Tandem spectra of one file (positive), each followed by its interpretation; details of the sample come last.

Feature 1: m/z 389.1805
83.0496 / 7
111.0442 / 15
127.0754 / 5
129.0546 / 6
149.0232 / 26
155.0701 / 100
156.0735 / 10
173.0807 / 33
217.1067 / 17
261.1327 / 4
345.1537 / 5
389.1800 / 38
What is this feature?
[M+H]+ of C18H28O9; best candidate, uncertain: 1,4,7,14,17-pentaoxacyclotricosane-8,13,18,23-tetrone, O=C1CCCCC(=O)OCCOC(=O)CCCCC(=O)OCCOCCO1. (p = 0.65). RT 301 s.
Annotated peaks: 389.1800 C18H29O9+ precursor | 345.1537 C16H25O8+ (C2H4O lost) | 261.1327 C12H21O6+ | 217.1067 C10H17O5+ | 149.0232 C8H5O3+ | 129.0546 C6H9O3+ | 127.0754 C7H11O2+ | 111.0442 C6H7O2+ | 83.0496 C5H7O+
Candidates for C18H28O9 [M+H]+, with the chance of each: 1,4,7,14,17-pentaoxacyclotricosane-8,13,18,23-tetrone, O=C1CCCCC(=O)OCCOC(=O)CCCCC(=O)OCCOCCO1, p=0.65 | other, p=0.35

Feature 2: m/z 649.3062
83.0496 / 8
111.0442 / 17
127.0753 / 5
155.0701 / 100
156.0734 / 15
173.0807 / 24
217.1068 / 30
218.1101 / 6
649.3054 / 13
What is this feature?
Best ion formula, uncertain: C30H49O15+. (p = 0.66). RT 292 s.
Annotated peaks: 649.3054 C30H49O15+ precursor | 217.1068 C10H17O5+ | 127.0753 C7H11O2+ | 111.0442 C6H7O2+ | 83.0496 C5H7O+
Candidates for C30H48O15 [M+H]+, with the chance of each: O=C1CCCCC(=O)OCCOCCOC(=O)CCCCC(=O)OCCOCCOC(=O)CCCCC(=O)OCCOCCO1 (in silico), p=0.22 | other, p=0.78

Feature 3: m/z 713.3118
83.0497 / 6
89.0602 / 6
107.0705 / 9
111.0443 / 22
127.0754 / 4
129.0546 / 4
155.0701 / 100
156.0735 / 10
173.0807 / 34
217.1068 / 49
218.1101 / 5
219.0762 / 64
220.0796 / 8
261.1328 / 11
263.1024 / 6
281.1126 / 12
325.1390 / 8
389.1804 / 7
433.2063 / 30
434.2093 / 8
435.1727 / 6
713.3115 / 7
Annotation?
Low-mass fragments fit 89.0602 C4H9O2+. No formula scored well. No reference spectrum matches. RT 293 s.

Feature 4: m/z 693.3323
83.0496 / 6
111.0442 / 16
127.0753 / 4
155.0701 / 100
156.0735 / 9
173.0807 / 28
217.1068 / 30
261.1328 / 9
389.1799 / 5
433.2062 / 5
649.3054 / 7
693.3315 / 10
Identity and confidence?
Likely formula C32H52O16 ([M+H]+, ion C32H53O16+). (p = 0.77). RT 295 s.
Annotated peaks: 693.3315 C32H53O16+ precursor | 649.3054 C30H49O15+ (C2H4O lost) | 433.2062 C20H33O10+ | 389.1799 C18H29O9+ | 261.1328 C12H21O6+ | 217.1068 C10H17O5+ | 127.0753 C7H11O2+ | 111.0442 C6H7O2+ | 83.0496 C5H7O+

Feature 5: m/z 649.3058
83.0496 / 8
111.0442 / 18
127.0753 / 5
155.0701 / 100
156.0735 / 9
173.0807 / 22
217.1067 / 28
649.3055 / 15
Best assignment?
Best ion formula, uncertain: C30H49O15+. (p = 0.66). RT 298 s.
Annotated peaks: 649.3055 C30H49O15+ precursor | 217.1067 C10H17O5+ | 127.0753 C7H11O2+ | 111.0442 C6H7O2+ | 83.0496 C5H7O+
Candidates for C30H48O15 [M+H]+, with the chance of each: O=C1CCCCC(=O)OCCOCCOC(=O)CCCCC(=O)OCCOCCOC(=O)CCCCC(=O)OCCOCCO1 (in silico), p=0.22 | other, p=0.78

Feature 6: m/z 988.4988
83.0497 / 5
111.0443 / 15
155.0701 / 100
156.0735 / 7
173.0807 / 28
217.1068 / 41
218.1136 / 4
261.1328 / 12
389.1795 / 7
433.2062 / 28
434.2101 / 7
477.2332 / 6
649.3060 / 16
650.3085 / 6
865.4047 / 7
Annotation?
Likely formula C44H74O23 ([M+NH4]+, ion C44H78NO23+). (p = 0.78). RT 290 s.
Annotated peaks: 649.3060 C30H49O15+ | 261.1328 C12H21O6+ | 217.1068 C10H17O5+ | 111.0443 C6H7O2+ | 83.0497 C5H7O+

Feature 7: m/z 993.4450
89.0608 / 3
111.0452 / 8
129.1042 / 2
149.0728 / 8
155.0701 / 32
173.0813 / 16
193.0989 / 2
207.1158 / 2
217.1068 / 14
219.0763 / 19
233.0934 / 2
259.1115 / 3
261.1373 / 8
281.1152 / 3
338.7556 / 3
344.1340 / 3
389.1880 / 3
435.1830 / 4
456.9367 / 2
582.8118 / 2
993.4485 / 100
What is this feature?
Likely formula C44H74O23 ([M+Na]+, ion C44H74NaO23+). Another ion of the same compound would help confirm this. (p = 0.70). RT 290 s.
Annotated peaks: 993.4485 C44H74NaO23+ precursor | 233.0934 C15H14NaO+ | 219.0763 C14H12NaO+ | 111.0452 C6H7O2+ | 89.0608 C4H9O2+

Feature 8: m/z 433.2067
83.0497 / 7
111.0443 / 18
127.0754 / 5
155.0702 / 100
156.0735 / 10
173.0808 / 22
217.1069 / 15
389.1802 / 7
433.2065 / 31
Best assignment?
[M+H]+ of C20H32O10; best candidate, uncertain: 1,4,7,14,17,20-hexaoxacyclohexacosane-8,13,21,26-tetrone, O=C1CCCCC(=O)OCCOCCOC(=O)CCCCC(=O)OCCOCCO1. Class: Carboxylic acids and derivatives. (p = 0.67). RT 289 s.
Annotated peaks: 433.2065 C20H33O10+ precursor | 389.1802 C18H29O9+ (C2H4O lost) | 217.1069 C10H17O5+ | 127.0754 C7H11O2+ | 111.0443 C6H7O2+ | 83.0497 C5H7O+
Candidates for C20H32O10 [M+H]+, with the chance of each: 1,4,7,14,17,20-hexaoxacyclohexacosane-8,13,21,26-tetrone, O=C1CCCCC(=O)OCCOCCOC(=O)CCCCC(=O)OCCOCCO1, p=0.67 | other, p=0.33

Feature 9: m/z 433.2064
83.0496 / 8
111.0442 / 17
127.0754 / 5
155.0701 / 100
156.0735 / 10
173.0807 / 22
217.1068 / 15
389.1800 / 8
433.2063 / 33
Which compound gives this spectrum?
[M+H]+ of C20H32O10; best candidate, uncertain: 1,4,7,14,17,20-hexaoxacyclohexacosane-8,13,21,26-tetrone, O=C1CCCCC(=O)OCCOCCOC(=O)CCCCC(=O)OCCOCCO1. Class: Carboxylic acids and derivatives. (p = 0.67). RT 300 s.
Annotated peaks: 433.2063 C20H33O10+ precursor | 389.1800 C18H29O9+ (C2H4O lost) | 217.1068 C10H17O5+ | 127.0754 C7H11O2+ | 111.0442 C6H7O2+ | 83.0496 C5H7O+
Candidates for C20H32O10 [M+H]+, with the chance of each: 1,4,7,14,17,20-hexaoxacyclohexacosane-8,13,21,26-tetrone, O=C1CCCCC(=O)OCCOCCOC(=O)CCCCC(=O)OCCOCCO1, p=0.67 | other, p=0.33

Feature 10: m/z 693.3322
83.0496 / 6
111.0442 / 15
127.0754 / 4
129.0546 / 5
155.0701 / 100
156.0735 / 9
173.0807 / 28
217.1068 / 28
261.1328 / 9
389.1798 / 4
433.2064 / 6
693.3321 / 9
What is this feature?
Likely formula C32H52O16 ([M+H]+, ion C32H53O16+). (p = 0.77). RT 301 s.
Annotated peaks: 693.3321 C32H53O16+ precursor | 433.2064 C20H33O10+ | 389.1798 C18H29O9+ | 261.1328 C12H21O6+ | 217.1068 C10H17O5+ | 129.0546 C6H9O3+ | 127.0754 C7H11O2+ | 111.0442 C6H7O2+ | 83.0496 C5H7O+

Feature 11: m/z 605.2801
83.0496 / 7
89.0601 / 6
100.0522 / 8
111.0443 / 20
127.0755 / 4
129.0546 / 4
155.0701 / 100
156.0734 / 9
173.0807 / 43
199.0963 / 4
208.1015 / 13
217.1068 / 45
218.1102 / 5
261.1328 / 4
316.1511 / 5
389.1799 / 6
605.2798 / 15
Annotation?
Likely formula C28H44O14 ([M+H]+, ion C28H45O14+). (p = 0.71). RT 301 s.
Annotated peaks: 605.2798 C28H45O14+ precursor | 389.1799 C18H29O9+ | 261.1328 C12H21O6+ | 217.1068 C10H17O5+ | 199.0963 C10H15O4+ | 129.0546 C6H9O3+ | 127.0755 C7H11O2+ | 111.0443 C6H7O2+ | 89.0601 C4H9O2+ | 83.0496 C5H7O+

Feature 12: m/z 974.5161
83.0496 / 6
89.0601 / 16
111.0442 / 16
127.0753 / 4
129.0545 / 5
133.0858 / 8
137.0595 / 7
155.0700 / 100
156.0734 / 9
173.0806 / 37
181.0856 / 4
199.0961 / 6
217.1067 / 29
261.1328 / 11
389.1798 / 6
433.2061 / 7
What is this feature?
Best ion formula, uncertain: C44H80NO22+. (p = 0.85). RT 297 s.
Annotated peaks: 261.1328 C12H21O6+ | 217.1067 C10H17O5+ | 199.0961 C10H15O4+ | 181.0856 C10H13O3+ | 137.0595 C8H9O2+ | 129.0545 C6H9O3+ | 127.0753 C7H11O2+ | 111.0442 C6H7O2+ | 89.0601 C4H9O2+ | 83.0496 C5H7O+

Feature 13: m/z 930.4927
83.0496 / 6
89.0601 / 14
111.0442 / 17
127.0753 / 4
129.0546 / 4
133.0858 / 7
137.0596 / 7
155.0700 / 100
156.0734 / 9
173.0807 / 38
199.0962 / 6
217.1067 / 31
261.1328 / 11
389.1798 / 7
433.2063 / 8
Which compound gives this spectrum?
Best ion formula, uncertain: C42H76NO21+. (p = 0.58). RT 297 s.
Annotated peaks: 261.1328 C12H21O6+ | 217.1067 C10H17O5+ | 199.0962 C10H15O4+ | 137.0596 C8H9O2+ | 129.0546 C6H9O3+ | 127.0753 C7H11O2+ | 111.0442 C6H7O2+ | 89.0601 C4H9O2+ | 83.0496 C5H7O+

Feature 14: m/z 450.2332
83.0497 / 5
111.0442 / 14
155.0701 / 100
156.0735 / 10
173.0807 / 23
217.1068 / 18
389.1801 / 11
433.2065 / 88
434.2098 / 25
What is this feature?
Likely 1,4,7,14,17,20-hexaoxacyclohexacosane-8,13,21,26-tetrone, O=C1CCCCC(=O)OCCOCCOC(=O)CCCCC(=O)OCCOCCO1 (C20H32O10, [M+NH4]+). Class: Carboxylic acids and derivatives. (p = 0.74). RT 291 s.
Annotated peaks: 433.2065 C20H33O10+ (NH3 lost) | 389.1801 C18H29O9+ (C2H7NO lost) | 217.1068 C10H17O5+ | 111.0442 C6H7O2+ | 83.0497 C5H7O+
Candidates for C20H32O10 [M+NH4]+, with the chance of each: 1,4,7,14,17,20-hexaoxacyclohexacosane-8,13,21,26-tetrone, O=C1CCCCC(=O)OCCOCCOC(=O)CCCCC(=O)OCCOCCO1, p=0.74 | other, p=0.26

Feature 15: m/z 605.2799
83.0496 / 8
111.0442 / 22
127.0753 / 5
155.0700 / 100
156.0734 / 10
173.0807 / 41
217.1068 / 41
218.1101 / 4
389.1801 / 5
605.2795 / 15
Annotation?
Likely formula C28H44O14 ([M+H]+, ion C28H45O14+). (p = 0.71). RT 296 s.
Annotated peaks: 605.2795 C28H45O14+ precursor | 389.1801 C18H29O9+ | 217.1068 C10H17O5+ | 127.0753 C7H11O2+ | 111.0442 C6H7O2+ | 83.0496 C5H7O+

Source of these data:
Organism: Homo sapiens
Acquired on: Q Exactive
Study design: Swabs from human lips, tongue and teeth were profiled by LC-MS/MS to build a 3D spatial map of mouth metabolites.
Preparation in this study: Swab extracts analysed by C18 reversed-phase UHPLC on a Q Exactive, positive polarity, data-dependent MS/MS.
Method: C18 RP-UHPLC, Q Exactive, positive mode
Material: mouth swab
Project: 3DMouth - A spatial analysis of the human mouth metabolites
Keywords: Human, Swab, Mouth, Teeth
MassIVE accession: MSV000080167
